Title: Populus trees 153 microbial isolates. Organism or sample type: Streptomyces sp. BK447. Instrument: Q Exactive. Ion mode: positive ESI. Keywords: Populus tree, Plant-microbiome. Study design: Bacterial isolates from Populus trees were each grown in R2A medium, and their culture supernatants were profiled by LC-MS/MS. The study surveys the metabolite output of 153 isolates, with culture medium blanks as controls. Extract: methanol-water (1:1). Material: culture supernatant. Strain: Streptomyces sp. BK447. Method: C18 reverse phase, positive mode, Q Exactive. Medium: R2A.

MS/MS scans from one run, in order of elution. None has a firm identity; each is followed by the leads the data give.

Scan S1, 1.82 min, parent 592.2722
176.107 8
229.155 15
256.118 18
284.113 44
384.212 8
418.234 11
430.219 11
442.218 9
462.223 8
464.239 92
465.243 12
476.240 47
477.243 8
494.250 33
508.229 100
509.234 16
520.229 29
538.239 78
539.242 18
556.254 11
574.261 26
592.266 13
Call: Best ion formula, uncertain: C26H38N7O9+. This scan alone may not settle the call. Confidence 0.69.

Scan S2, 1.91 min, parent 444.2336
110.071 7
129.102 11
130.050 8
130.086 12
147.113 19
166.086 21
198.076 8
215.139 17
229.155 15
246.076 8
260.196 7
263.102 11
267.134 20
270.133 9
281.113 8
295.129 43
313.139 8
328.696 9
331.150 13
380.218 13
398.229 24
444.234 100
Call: Ion C20H34N3O8+, likely [M+H]+ of C20H33N3O8; structure open. Confidence 0.82.

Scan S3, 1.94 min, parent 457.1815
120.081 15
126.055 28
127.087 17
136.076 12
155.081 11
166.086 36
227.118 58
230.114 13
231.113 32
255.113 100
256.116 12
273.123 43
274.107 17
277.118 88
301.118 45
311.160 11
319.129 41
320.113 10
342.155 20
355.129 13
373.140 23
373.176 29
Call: Ion C20H29N2O10+, likely [M+H]+ of C20H28N2O10; structure open. Confidence 0.91.

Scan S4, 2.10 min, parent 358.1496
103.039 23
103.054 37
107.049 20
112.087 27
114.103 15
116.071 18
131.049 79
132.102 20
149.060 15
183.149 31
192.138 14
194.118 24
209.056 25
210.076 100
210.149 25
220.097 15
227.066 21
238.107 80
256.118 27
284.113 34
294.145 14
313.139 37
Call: Best ion formula, uncertain: C16H24NO8+. Confidence 0.88.

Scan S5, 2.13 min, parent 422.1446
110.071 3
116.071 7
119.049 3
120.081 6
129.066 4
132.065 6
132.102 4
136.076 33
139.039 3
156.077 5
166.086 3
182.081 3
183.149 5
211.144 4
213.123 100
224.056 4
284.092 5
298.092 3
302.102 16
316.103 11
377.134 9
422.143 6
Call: By mass alone: 136.076 C8H10NO+, 132.065 C5H10NO3+, 116.071 C5H10NO2+. Possible markers: 136.076 (tyrosine immonium).

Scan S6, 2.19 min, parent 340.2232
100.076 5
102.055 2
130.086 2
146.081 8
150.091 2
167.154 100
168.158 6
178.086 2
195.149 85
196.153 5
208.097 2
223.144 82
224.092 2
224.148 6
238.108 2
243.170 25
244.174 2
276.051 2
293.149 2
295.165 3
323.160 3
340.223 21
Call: Best ion formula, uncertain: C17H30N3O4+. Confidence 0.78.

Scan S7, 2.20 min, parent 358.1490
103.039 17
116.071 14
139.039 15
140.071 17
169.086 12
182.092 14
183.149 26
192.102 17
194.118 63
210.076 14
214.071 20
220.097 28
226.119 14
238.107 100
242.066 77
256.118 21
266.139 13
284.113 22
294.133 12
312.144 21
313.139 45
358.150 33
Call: Ion C16H24NO8+, likely [M+H]+ of C16H23NO8; structure open. Confidence 0.71.

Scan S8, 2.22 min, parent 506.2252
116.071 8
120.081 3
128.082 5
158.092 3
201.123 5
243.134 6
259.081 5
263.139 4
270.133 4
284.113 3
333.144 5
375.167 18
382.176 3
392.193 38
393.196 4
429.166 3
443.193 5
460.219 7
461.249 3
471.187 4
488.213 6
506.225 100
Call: Ion C23H32N5O8+, likely [M+H]+ of C23H31N5O8; structure open. This scan alone may not settle the call. Confidence 0.76.

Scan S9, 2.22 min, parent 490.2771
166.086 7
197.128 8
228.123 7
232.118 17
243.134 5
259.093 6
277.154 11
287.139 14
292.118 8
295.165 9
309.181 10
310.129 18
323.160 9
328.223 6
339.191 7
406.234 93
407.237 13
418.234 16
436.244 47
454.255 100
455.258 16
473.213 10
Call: Best ion formula, uncertain: C22H40N3O9+. This scan alone may not settle the call. Confidence 0.53.

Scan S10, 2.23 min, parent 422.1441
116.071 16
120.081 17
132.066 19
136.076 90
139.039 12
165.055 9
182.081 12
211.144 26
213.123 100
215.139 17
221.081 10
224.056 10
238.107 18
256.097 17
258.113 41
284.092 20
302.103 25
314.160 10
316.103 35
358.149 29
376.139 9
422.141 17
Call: Best ion formula, uncertain: C20H24NO9+. This ion alone may not settle the call. Confidence 0.64.

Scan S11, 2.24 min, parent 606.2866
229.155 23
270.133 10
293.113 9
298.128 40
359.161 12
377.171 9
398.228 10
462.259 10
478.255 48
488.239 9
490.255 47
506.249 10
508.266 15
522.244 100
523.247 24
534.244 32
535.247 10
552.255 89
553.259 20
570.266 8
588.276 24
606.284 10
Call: Precursor loses H2O to 588.276, 3 H2O to 552.255.

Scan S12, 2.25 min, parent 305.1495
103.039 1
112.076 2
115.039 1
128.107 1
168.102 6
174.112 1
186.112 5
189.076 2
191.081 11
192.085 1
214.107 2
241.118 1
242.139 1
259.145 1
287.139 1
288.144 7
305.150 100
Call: Best ion formula, uncertain: C16H21N2O4+. Confidence 0.84.

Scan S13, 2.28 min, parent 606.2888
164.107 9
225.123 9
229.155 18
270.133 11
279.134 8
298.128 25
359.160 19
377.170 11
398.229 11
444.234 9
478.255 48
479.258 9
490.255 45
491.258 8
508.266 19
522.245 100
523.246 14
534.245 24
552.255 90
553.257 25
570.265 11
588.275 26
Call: By mass alone: 164.107 C10H14NO+.

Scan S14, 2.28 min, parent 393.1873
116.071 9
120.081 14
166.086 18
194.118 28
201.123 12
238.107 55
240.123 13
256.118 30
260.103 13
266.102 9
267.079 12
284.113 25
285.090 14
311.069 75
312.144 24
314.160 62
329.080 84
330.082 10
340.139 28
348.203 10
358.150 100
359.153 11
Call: Best ion formula, uncertain: C16H29N2O9+. This ion alone may not settle the call. Confidence 0.88.

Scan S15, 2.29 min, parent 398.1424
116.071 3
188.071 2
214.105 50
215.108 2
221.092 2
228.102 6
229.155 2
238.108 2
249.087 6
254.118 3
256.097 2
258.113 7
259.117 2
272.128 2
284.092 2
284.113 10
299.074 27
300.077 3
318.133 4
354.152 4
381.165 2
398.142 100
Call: Best ion formula, uncertain: C16H25NNaO9+. Confidence 0.71.

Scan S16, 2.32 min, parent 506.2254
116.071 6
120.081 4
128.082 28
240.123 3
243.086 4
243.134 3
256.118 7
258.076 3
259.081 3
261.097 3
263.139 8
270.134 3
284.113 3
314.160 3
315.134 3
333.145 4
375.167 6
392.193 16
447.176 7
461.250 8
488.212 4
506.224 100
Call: Ion C23H32N5O8+, likely [M+H]+ of C23H31N5O8; structure open. Confidence 0.87.

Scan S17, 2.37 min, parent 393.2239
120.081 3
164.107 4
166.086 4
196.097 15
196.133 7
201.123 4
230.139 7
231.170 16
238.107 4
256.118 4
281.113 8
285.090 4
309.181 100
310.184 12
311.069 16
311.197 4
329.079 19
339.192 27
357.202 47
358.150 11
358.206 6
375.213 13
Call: Best ion formula, uncertain: C17H33N2O8+. Confidence 0.67.

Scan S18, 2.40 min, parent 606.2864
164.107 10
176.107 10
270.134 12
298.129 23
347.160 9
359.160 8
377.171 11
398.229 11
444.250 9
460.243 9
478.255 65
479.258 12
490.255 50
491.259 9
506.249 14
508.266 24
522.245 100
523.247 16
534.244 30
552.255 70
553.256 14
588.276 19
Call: Precursor loses H2O to 588.276, 3 H2O to 552.255. By mass alone: 164.107 C10H14NO+.

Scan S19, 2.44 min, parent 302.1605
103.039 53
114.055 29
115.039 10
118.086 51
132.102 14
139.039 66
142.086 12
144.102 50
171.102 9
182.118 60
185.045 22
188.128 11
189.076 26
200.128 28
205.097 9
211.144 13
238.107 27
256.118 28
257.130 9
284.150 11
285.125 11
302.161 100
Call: Best ion formula, uncertain: C14H24NO6+. Confidence 0.76.

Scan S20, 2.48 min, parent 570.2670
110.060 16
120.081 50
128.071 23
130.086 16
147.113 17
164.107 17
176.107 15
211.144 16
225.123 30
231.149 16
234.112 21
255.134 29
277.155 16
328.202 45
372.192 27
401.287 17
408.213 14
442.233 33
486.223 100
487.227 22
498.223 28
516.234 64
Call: Candidate ion formulas, none certain: C27H44N3O6S2+ (score 0.28, explains 100%); C26H40N3O11+ (score 0.10, explains 92%). Precursor loses C6H10O5 to 408.213. By mass alone: 164.107 C10H14NO+, 147.113 C6H15N2O2+, 130.086 C6H12NO2+, 128.071 C6H10NO2+, 110.060 C6H8NO+.

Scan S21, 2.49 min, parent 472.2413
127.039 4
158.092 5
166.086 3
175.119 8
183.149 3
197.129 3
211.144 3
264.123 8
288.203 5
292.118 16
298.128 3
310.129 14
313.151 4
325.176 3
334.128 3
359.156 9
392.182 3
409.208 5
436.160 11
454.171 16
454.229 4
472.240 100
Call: Best ion formula, uncertain: C20H34N5O8+. This scan alone may not settle the call. Confidence 0.67.

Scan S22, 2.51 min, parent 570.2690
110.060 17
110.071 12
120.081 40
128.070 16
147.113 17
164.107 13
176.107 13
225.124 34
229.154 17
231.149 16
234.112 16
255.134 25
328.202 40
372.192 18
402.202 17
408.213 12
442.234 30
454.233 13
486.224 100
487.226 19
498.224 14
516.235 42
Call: By mass alone: 164.107 C10H14NO+, 147.113 C6H15N2O2+, 128.070 C6H10NO2+, 110.071 C5H8N3+, 110.060 C6H8NO+.
